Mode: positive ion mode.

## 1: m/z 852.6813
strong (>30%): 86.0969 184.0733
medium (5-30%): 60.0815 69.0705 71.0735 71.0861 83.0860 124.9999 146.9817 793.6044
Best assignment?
A weak lead: PC O-42:4, C50H94NO7P, [M+H]+. (p = 0.67). Observed at 3.4 min.
Peak assignments: 60.0815 = C3H10N+; 69.0705 = C5H9+; 71.0861 = C5H11+; 83.0860 = C6H11+; 86.0969 = C5H12N+; 124.9999 = C2H6O4P+; 184.0733 = C5H15NO4P+

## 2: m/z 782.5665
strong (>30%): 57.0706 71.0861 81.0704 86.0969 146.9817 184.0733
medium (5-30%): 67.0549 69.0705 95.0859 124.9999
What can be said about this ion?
Ion C42H82NNaO8P+, likely [M+Na]+ of C42H82NO8P; structure open. Class: Glycerophospholipids. (p = 0.71). Observed at 3.3 min.
Peak assignments: 57.0706 = C4H9+; 67.0549 = C5H7+; 69.0705 = C5H9+; 71.0861 = C5H11+; 81.0704 = C6H9+; 86.0969 = C5H12N+; 95.0859 = C7H11+; 146.9817 = C2H5NaO4P+

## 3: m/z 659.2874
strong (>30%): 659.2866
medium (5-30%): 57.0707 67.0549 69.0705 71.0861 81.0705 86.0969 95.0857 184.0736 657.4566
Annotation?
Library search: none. No formula scored well. By mass alone: 95.0857 C7H11+, 86.0969 C5H12N+, 81.0705 C6H9+, 71.0861 C5H11+, 69.0705 C5H9+, 67.0549 C5H7+, 57.0707 C4H9+. Observed at 3.3 min.

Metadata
Instrument: Q Exactive Plus
Preparation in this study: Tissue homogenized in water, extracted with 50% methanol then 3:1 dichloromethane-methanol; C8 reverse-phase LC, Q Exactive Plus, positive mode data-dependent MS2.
Run type: pooled QC
Method: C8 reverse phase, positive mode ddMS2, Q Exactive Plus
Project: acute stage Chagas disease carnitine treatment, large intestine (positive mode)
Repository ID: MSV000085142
